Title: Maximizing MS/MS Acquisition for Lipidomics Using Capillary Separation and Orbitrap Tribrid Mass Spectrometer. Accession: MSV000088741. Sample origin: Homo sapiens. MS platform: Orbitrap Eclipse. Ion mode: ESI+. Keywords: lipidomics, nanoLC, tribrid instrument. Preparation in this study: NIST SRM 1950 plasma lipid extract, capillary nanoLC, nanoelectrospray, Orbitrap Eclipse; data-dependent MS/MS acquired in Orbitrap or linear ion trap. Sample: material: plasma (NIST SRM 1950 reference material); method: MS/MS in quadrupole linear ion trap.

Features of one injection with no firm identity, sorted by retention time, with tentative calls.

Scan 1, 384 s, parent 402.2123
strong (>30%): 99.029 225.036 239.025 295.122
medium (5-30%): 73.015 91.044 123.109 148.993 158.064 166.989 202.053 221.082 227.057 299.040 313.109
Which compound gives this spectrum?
Reads as siloxane background ion. This scan alone may not settle the call.

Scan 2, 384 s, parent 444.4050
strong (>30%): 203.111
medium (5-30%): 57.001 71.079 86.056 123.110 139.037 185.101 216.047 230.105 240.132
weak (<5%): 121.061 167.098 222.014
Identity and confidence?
Tentative composition C26H54NO4+. Some main peaks are unassigned, so the spectrum may be mixed.

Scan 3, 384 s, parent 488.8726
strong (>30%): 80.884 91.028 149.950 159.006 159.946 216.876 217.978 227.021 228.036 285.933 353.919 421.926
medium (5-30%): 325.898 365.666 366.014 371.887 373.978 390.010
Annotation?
Reads as inorganic or metal-containing ion. This scan alone may not settle the call.

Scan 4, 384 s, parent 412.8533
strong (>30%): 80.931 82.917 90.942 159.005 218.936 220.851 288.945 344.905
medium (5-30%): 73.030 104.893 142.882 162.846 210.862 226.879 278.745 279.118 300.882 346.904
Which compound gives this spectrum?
Reads as inorganic or metal-containing ion.

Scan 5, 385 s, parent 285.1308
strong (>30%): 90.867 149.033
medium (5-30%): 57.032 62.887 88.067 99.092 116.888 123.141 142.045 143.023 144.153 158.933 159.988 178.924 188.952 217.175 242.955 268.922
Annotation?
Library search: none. No formula scored well.

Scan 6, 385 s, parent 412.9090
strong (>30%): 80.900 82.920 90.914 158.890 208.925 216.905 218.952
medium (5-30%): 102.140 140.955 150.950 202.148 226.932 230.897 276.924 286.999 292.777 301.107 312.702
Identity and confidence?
Reads as inorganic or metal-containing ion.

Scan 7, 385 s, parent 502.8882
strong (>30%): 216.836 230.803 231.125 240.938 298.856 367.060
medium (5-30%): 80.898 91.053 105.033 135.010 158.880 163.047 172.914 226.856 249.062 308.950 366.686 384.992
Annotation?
Reads as inorganic or metal-containing ion.

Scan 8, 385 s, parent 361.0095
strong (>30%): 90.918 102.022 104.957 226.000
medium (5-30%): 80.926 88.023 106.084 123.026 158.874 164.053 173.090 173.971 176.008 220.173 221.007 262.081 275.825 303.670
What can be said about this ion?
Reads as inorganic or metal-containing ion. This scan alone may not settle the call.
